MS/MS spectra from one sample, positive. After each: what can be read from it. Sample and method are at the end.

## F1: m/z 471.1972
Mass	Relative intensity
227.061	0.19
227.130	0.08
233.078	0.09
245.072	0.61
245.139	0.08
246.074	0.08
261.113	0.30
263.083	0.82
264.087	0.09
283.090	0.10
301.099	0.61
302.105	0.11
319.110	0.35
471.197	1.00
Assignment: Tentative composition C24H32NaO8+. A better scan would help confirm this. Much of the strong signal is not assigned to this ion. Elutes at 4.9 min.

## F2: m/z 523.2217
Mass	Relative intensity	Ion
117.071	0.15	C9H9+
143.087	0.17	C11H11+
201.129	0.19	C14H17O+
223.111	0.09
283.133	0.14
343.153	0.15	C18H24NaO5+
403.178	0.33
404.177	0.09
463.201	0.67	C24H31O9+
464.204	0.17
465.205	0.09
521.315	0.21
521.346	0.16
523.221	1.00	C24H36NaO11+ precursor
Assignment: Ion C24H36NaO11+, likely [M+Na]+ of C24H36O11; structure open. Estimated probability 0.89. Elutes at 5.0 min.

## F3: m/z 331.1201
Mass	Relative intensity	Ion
105.035	0.33	C7H5O+
121.029	0.33	C7H5O2+
122.034	0.04
149.061	1.00	C9H9O2+
150.064	0.11
165.056	0.72	C9H9O3+
166.059	0.06
Assignment: Ion C18H19O6+, likely [M+H]+ of C18H18O6; structure open. A better scan would help confirm this. Estimated probability 0.91. Elutes at 5.3 min.
Possible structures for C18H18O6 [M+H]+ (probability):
O=C(OCCOCCOC(=O)c1ccc(O)cc1)c1ccccc1 (in silico) 15%
O=C(OCCOCCOC(=O)c1ccccc1O)c1ccccc1 (in silico) 6%
something else 79%

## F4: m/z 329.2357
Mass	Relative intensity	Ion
83.088	0.23
95.051	0.22	C6H7O+
97.103	0.25	C7H13+
105.035	0.31	C7H5O+
107.087	0.21	C8H11+
119.088	0.22	C9H11+
125.097	0.26	C8H13O+
147.119	0.25	C11H15+
149.062	1.00	C9H9O2+
149.099	0.23
175.114	0.23	C12H15O+
193.124	0.87
211.135	0.97	C12H19O3+
293.215	0.59	C18H29O3+
Assignment: Tentative composition C18H33O5+. This ion alone may not settle the call. Estimated probability 0.83. Elutes at 5.0 min.

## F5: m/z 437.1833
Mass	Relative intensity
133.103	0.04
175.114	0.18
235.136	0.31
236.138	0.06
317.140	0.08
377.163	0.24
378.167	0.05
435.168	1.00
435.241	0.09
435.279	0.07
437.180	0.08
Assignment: Tentative composition C20H30NaO9+. A better scan would help confirm this. Much of the strong signal is not assigned to this ion. Elutes at 4.8 min.

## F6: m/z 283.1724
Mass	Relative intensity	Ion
105.037	0.05
107.050	1.00	C7H7O+
108.054	0.07
121.067	0.10
125.095	0.05	C8H13O+
133.065	0.15	C9H9O+
147.083	0.10
189.046	0.05
197.017	0.07
209.058	0.05
215.024	0.06
227.066	0.05
245.072	0.25
263.085	0.16
Assignment: Tentative composition C19H23O2+. A better scan would help confirm this. Estimated probability 0.88. Elutes at 4.9 min.

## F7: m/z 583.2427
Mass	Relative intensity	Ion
143.087	0.23	C11H11+
159.119	0.08
201.129	0.31	C14H17O+
261.152	0.07	C16H21O3+
283.131	0.08
343.155	0.16	C18H24NaO5+
387.210	0.11
403.177	0.25	C20H28NaO7+
463.199	0.50
464.205	0.16
523.222	0.77
524.225	0.28
581.364	0.14
583.243	1.00	C26H40NaO13+ precursor
Assignment: Tentative composition C26H40NaO13+. Estimated probability 0.58. Elutes at 5.0 min.

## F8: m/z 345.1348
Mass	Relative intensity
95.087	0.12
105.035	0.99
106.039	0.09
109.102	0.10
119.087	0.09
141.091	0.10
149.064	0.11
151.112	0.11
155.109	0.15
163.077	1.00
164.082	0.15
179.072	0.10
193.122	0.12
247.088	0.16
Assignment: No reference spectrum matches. No confident formula. Small ions: 155.109 C9H15O2+, 109.102 C8H13+, 95.087 C7H11+. Elutes at 5.0 min.

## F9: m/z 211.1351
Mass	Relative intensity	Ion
77.040	0.06	C6H5+
79.057	0.09
81.035	0.08	C5H5O+
81.072	0.10
83.052	0.10
91.055	0.12	C7H7+
93.072	0.05
95.050	0.20	C6H7O+
105.036	1.00	C7H5O+
105.071	0.09	C8H9+
106.038	0.08
119.088	0.05	C9H11+
133.104	0.04
149.061	0.50	C9H9O2+
Assignment: Tentative composition C12H19O3+. A better scan would help confirm this. Estimated probability 0.85. Elutes at 5.0 min.

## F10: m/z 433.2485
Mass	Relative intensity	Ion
83.088	0.08
97.103	0.28	C7H13+
107.087	0.11	C8H11+
125.098	0.54	C8H13O+
126.102	0.07
135.082	0.05	C9H11O+
153.093	0.08	C9H13O2+
171.104	0.23	C9H15O3+
189.114	0.41	C9H17O4+
227.130	1.00	C12H19O4+
228.134	0.15
245.142	0.48	C12H21O5+
397.227	0.12	C21H33O7+
415.238	0.14	C21H35O8+
Assignment: Tentative composition C21H37O9+. Elutes at 4.9 min.

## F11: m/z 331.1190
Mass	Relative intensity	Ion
93.073	0.04
95.086	0.04	C7H11+
97.066	0.03
105.034	0.35	C7H5O+
121.102	0.06	C9H13+
123.083	0.04
135.120	0.03
149.022	0.03
149.061	1.00	C9H9O2+
150.066	0.15
177.090	0.04	C11H13O2+
209.032	0.03
245.073	0.03
249.188	0.07
Assignment: Ion C18H19O6+, likely [M+H]+ of C18H18O6; structure open. Estimated probability 0.89. Elutes at 4.8 min.
Possible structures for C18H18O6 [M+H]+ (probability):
O=C(OCCOOCCOC(=O)c1ccccc1)c1ccccc1 (in silico) 11%
O=C(OCCOCCOC(=O)c1ccccc1O)c1ccccc1 (in silico) 4%
something else 85%

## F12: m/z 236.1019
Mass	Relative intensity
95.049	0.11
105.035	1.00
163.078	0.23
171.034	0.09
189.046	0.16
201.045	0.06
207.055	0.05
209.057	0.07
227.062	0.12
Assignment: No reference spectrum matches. Tentative formulas, best first: C11H14N3O3+ (37% of fragment height). Elutes at 4.9 min.

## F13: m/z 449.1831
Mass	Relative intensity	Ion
125.098	0.06
139.113	0.06	C9H15O+
171.104	0.03
189.113	0.03	C9H17O4+
227.130	0.07	C12H19O4+
233.081	0.04
241.146	0.07	C13H21O4+
245.138	0.07
259.156	0.07	C13H23O5+
333.099	0.29	C15H18NaO7+
334.101	0.06
447.235	0.04
447.281	0.03
449.183	1.00	C21H30NaO9+ precursor
Assignment: Tentative composition C21H30NaO9+. A better scan would help confirm this. Estimated probability 0.85. Elutes at 5.1 min.

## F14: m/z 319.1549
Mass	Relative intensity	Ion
97.067	0.06	C6H9O+
105.033	0.08
143.087	0.04	C11H11+
149.060	0.06	C9H9O2+
150.065	0.07
151.070	0.05
179.003	0.06
197.015	0.05
197.118	0.19
215.024	0.13
319.154	1.00	C16H24NaO5+ precursor
Assignment: Ion C16H24NaO5+, likely [M+Na]+ of C16H24O5; structure open. A better scan would help confirm this. Estimated probability 0.86. Elutes at 5.1 min.
Possible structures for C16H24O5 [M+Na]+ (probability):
2-[2-(2-propoxyethoxy)ethoxy]ethyl benzoate, CCCOCCOCCOCCOC(=O)c1ccccc1 (in silico) 11%
2-[2-(2-propan-2-yloxyethoxy)ethoxy]ethyl benzoate, CC(C)OCCOCCOCCOC(=O)c1ccccc1 10%
something else 79%

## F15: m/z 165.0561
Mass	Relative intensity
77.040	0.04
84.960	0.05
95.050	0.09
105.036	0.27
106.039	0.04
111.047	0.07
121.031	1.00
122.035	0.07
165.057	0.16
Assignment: Composition C9H9O3+; not identified further. A better scan would help confirm this. Much of the strong signal is not assigned to this ion. Elutes at 5.1 min.

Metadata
Sample origin: Homo sapiens
MS platform: maXis
Study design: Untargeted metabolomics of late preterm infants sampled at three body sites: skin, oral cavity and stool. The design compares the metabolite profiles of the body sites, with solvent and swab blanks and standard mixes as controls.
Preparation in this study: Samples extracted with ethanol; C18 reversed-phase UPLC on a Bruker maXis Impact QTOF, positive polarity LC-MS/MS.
Method: C18 RP-UPLC maXis Impact positive mode
Clinical group: healthy late preterm infant
Material: oral cavity swab
Repository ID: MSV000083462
